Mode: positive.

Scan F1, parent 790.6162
**ABUNDANT [>50%]** 731.5427 [C42H76NaO8+]
**LESS ABUNDANT [10-50%]** 73.0290 [C3H5O2+], 101.0237 [C4H5O3+], 435.2698, 475.3057
**LOW ABUNDANCE [<10%]** 57.0704, 85.1019, 156.9640, 168.0627 [C6H11NNaO3+], 303.3381, 381.3006, 392.2169, 453.3187 [C24H46NaO6+], 540.4096, 721.3906
-> Best ion formula, uncertain: C45H85NNaO8+. It comes off at 6.3 min.

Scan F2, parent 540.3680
**ABUNDANT [>50%]** 74.0970 [C4H12N+]
**LESS ABUNDANT [10-50%]** 57.0705 [C4H9+], 89.0601, 133.1008 [C10H13+]
**LOW ABUNDANCE [<10%]** 69.0341, 69.0706, 71.0862, 85.0652, 85.1012, 105.0703, 133.0856, 147.0800, 149.0956, 177.1116, 319.1902
-> Best ion formula, uncertain: C33H50NO5+. The call may need more than this one scan. Estimated probability 0.72. It comes off at 6.2 min.
Ranked candidates for C33H49NO5 [M+H]+: Phe-DCA, CC(CCC(=O)NC(Cc1ccccc1)C(=O)O)C1CCC2C3CCC4CC(O)CCC4(C)C3CC(O)C12C, p=0.14; something else, p=0.86

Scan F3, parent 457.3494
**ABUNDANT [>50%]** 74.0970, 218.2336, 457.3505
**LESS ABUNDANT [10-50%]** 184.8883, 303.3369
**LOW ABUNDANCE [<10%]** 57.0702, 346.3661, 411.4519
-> Ion formula C24H50NaO6+; adduct and structure open. This ion alone may not settle the call. Some main peaks are unassigned, so the spectrum may be mixed. It comes off at 6.4 min.

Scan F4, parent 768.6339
**ABUNDANT [>50%]** 104.1072 [C5H14NO+], 768.6335 [C45H86NO8+ precursor]
**LESS ABUNDANT [10-50%]** 132.1018 [C6H14NO2+]
**LOW ABUNDANCE [<10%]** 60.0817 [C3H10N+], 73.0292 [C3H5O2+], 74.0973, 83.0926, 86.0973 [C5H12N+], 178.1073, 303.3233, 397.0767, 401.4668, 548.8403, 568.6871
-> Best ion formula, uncertain: C45H86NO8+. It comes off at 6.5 min.

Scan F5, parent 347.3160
**ABUNDANT [>50%]** 89.0601
**LESS ABUNDANT [10-50%]** 57.0705 [C4H9+], 71.0861 [C5H11+], 81.0452, 85.1017 [C6H13+]
**LOW ABUNDANCE [<10%]** 51.9020, 69.0704, 82.9450, 83.0861, 95.0608, 107.0705 [C4H11O3+], 133.0858, 137.0707, 151.0962 [C6H15O4+], 174.1271, 252.2199, 303.3265, 319.3072, 329.2935
-> Likely 2-[2-(2-tetradecoxyethoxy)ethoxy]ethanol, CCCCCCCCCCCCCCOCCOCCOCCO or a close isomer (C20H42O4, [M+H]+). Class: Organooxygen compounds. Estimated probability 0.70. It comes off at 6.3 min.
Ranked candidates for C20H42O4 [M+H]+: 2-[2-(2-tetradecoxyethoxy)ethoxy]ethanol, CCCCCCCCCCCCCCOCCOCCOCCO, p=0.70; something else, p=0.30

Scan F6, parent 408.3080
**ABUNDANT [>50%]** 74.0970 [C4H12N+], 81.0190 [CH5O4+]
**LESS ABUNDANT [10-50%]** 89.0598, 94.0268 [C3H5NNaO+], 108.0418 [C4H7NNaO+], 133.0859, 178.1208 [C9H17NNaO+], 224.8878, 250.1772 [C13H25NNaO2+]
**LOW ABUNDANCE [<10%]** 56.0644, 57.0706 [C4H9+], 108.9755, 136.0724 [C6H11NNaO+], 164.1041 [C8H15NNaO+], 192.1370, 195.1226, 206.1507 [C11H21NNaO+], 219.1513, 248.1618 [C13H23NNaO2+], 266.1717, 339.1303
-> Best ion formula, uncertain: C22H43NNaO4+. Estimated probability 0.51. It comes off at 6.3 min.

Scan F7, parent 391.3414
**ABUNDANT [>50%]** 89.0601
**LESS ABUNDANT [10-50%]** 133.0860, 195.1227 [C8H19O5+]
**LOW ABUNDANCE [<10%]** 57.0705, 71.0860, 80.9484, 85.1015, 87.0449, 90.9770, 107.0704 [C4H11O3+], 129.9880, 149.0184, 151.0966 [C6H15O4+], 177.1120, 224.8642, 224.8855
-> Likely 2-[2-[2-(2-tetradecoxyethoxy)ethoxy]ethoxy]ethanol, CCCCCCCCCCCCCCOCCOCCOCCOCCO or a close isomer (C22H46O5, [M+H]+). Class: Organooxygen compounds. Estimated probability 0.72. It comes off at 6.2 min.
Ranked candidates for C22H46O5 [M+H]+: 2-[2-[2-(2-tetradecoxyethoxy)ethoxy]ethoxy]ethanol, CCCCCCCCCCCCCCOCCOCCOCCOCCO, p=0.72; something else, p=0.28

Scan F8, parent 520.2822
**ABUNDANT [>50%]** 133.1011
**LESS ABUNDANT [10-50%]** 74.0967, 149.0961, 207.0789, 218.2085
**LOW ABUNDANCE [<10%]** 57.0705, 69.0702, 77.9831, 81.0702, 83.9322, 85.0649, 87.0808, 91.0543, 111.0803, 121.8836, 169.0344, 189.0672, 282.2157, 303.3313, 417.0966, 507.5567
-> Low-mass fragments fit 149.0961 C10H13O+, 133.1011 C10H13+, 91.0543 C7H7+, 85.0649 C5H9O+, 81.0702 C6H9+, 74.0967 C4H12N+, 69.0702 C5H9+. Formula: undetermined. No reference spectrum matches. It comes off at 6.2 min.

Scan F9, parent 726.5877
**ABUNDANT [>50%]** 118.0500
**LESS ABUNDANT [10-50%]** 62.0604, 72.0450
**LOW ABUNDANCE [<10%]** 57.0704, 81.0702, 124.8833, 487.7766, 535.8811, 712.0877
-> Tentative formulas, best first: C42H80NO8+ (score 0.64, explains 57%). The first would be C42H79NO8 as [M+H]+. Under C42H80NO8+: peaks explained: 118.0500 C4H8NO3+, 81.0702 C6H9+, 72.0450 C3H6NO+, 62.0604 C2H8NO+. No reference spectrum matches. It comes off at 6.3 min.

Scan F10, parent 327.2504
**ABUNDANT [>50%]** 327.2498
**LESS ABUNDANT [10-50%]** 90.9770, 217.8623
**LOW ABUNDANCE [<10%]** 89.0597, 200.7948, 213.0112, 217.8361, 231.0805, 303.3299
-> Ion formula C17H36NaO4+; adduct and structure open. This ion alone may not settle the call. It comes off at 6.3 min.

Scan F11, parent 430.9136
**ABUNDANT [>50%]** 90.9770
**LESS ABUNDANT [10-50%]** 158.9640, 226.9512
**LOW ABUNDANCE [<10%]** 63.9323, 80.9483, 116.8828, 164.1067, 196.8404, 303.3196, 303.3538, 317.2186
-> Probably not a sample metabolite as such: salt cluster ion, C6H6O12Na7+. Estimated probability 0.84. It comes off at 6.4 min.

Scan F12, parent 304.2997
**ABUNDANT [>50%]** 304.2995 [C21H38N+ precursor]
**LESS ABUNDANT [10-50%]** 80.0500 [C5H6N+], 218.8289
**LOW ABUNDANCE [<10%]** 50.9999, 57.0705 [C4H9+], 71.0859 [C5H11+], 81.9714, 85.1015 [C6H13+], 101.0476, 135.8713, 143.1645, 210.9846, 218.8018, 247.9531
-> Ion formula C21H38N+; adduct and structure open. Class: Pyridines and derivatives. This scan alone may not settle the call. Estimated probability 0.98. It comes off at 6.4 min.

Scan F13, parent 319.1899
**ABUNDANT [>50%]** 57.0704 [C4H9+], 69.0340 [C4H5O+], 69.0704 [C5H9+], 133.1012 [C10H13+]
**LESS ABUNDANT [10-50%]** 55.0548 [C4H7+], 67.0547 [C5H7+], 71.0498 [C4H7O+], 71.0859 [C5H11+], 79.0546 [C6H7+], 81.0339 [C5H5O+], 81.0704 [C6H9+], 83.0497 [C5H7O+], 85.0651 [C5H9O+], 89.0601, 91.0547 [C7H7+], 93.0703 [C7H9+], 99.0444 [C5H7O2+], 105.0701 [C8H9+], 107.0857 [C8H11+], 109.0650 [C7H9O+], 109.1013 [C8H13+], 127.0749 [C7H11O2+], 129.0698 [C10H9+], 131.0856 [C10H11+], 147.0799 [C10H11O+], 149.0957 [C10H13O+], 155.1060 [C9H15O2+], 224.8720
-> Ion C19H27O4+, likely [M+H]+ of C19H26O4; structure open. Estimated probability 0.89. It comes off at 6.2 min.

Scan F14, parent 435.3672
**ABUNDANT [>50%]** 89.0601
**LESS ABUNDANT [10-50%]** 133.0860, 219.1530
**LOW ABUNDANCE [<10%]** 57.0704 [C4H9+], 74.0969, 151.0968, 179.1462, 195.1232, 239.1481 [C10H23O6+], 269.3080, 303.3302
-> [M+H]+ of C24H50O6; a weak lead is CCCCCCCCCCCCCCOCCOCCOCCOCCOCCO or something close to it. Class: Organooxygen compounds. Estimated probability 0.51. It comes off at 6.2 min.
Ranked candidates for C24H50O6 [M+H]+: CCCCCCCCCCCCCCOCCOCCOCCOCCOCCO, p=0.51; CCCCCCCCCCCCC(C)OCCOCCOCCOCCOCCO (in silico), p=0.03; something else, p=0.46

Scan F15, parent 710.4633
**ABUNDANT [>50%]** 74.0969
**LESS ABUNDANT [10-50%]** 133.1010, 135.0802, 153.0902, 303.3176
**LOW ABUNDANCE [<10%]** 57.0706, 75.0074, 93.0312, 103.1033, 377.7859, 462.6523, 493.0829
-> Low-mass fragments fit 135.0802 C9H11O+, 133.1010 C10H13+. Formula: undetermined. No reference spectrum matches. It comes off at 6.3 min.

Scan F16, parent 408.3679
**ABUNDANT [>50%]** 89.0601
**LESS ABUNDANT [10-50%]** 74.0970, 133.0859, 195.1225 [C8H19O5+]
**LOW ABUNDANCE [<10%]** 57.0706 [C4H9+], 71.0861, 85.1016, 107.0705 [C4H11O3+], 151.0965 [C6H15O4+], 177.1120, 217.9535, 217.9808, 303.3311
-> [M+NH4]+ of C22H46O5; a weak lead is 2-[2-[2-(2-tetradecoxyethoxy)ethoxy]ethoxy]ethanol, CCCCCCCCCCCCCCOCCOCCOCCOCCO or something close to it. Class: Organooxygen compounds. Estimated probability 0.64. It comes off at 6.2 min.
Ranked candidates for C22H46O5 [M+NH4]+: 2-[2-[2-(2-tetradecoxyethoxy)ethoxy]ethoxy]ethanol, CCCCCCCCCCCCCCOCCOCCOCCOCCO, p=0.64; something else, p=0.36

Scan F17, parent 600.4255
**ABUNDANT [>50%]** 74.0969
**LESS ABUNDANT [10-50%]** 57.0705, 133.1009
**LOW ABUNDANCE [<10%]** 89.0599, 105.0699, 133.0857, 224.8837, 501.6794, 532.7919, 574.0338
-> Low-mass fragments fit 133.1009 C10H13+, 89.0599 C4H9O2+. Formula: undetermined. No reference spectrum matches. It comes off at 6.4 min.

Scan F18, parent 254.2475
**ABUNDANT [>50%]** 254.2474 [C16H32NO+ precursor]
**LESS ABUNDANT [10-50%]** 69.0705 [C5H9+], 81.0704 [C6H9+], 83.0861 [C6H11+], 95.0858 [C7H11+], 96.0812 [C6H10N+]
**LOW ABUNDANCE [<10%]** 55.0548 [C4H7+], 56.0500 [C3H6N+], 57.0704 [C4H9+], 67.0548 [C5H7+], 71.0860 [C5H11+], 79.0545 [C6H7+], 80.9483, 82.0654 [C5H8N+], 84.0810 [C5H10N+], 97.1013 [C7H13+], 100.0760 [C5H10NO+], 109.0882, 109.1013 [C8H13+], 110.0967 [C7H12N+], 123.1168 [C9H15+], 124.1120 [C8H14N+], 236.2378 [C16H30N+]
-> Ion C16H32NO+, likely [M+H]+ of C16H31NO; structure open. Estimated probability 0.75. It comes off at 6.3 min.

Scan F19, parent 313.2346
**ABUNDANT [>50%]** 313.2341 [C16H34NaO4+ precursor]
**LESS ABUNDANT [10-50%]** 57.0705 [C4H9+], 71.0861 [C5H11+], 85.1017 [C6H13+], 89.0350, 217.8254
**LOW ABUNDANCE [<10%]** 69.0701 [C5H9+], 71.0245, 80.9485, 86.9128, 99.1160, 99.9041, 103.0503, 138.0879, 303.3220
-> [M+Na]+ of C16H34O4; a weak lead is 2-[2-(2-decoxyethoxy)ethoxy]ethanol, CCCCCCCCCCOCCOCCOCCO or something close to it. Class: Organooxygen compounds. This ion alone may not settle the call. Estimated probability 0.50. It comes off at 6.2 min.

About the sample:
Organism: Escherichia coli
Instrument: Q Exactive HF
Preparation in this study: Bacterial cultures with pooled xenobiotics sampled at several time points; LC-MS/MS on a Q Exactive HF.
Time: time point 0
Method: Q Exactive HF
Dataset: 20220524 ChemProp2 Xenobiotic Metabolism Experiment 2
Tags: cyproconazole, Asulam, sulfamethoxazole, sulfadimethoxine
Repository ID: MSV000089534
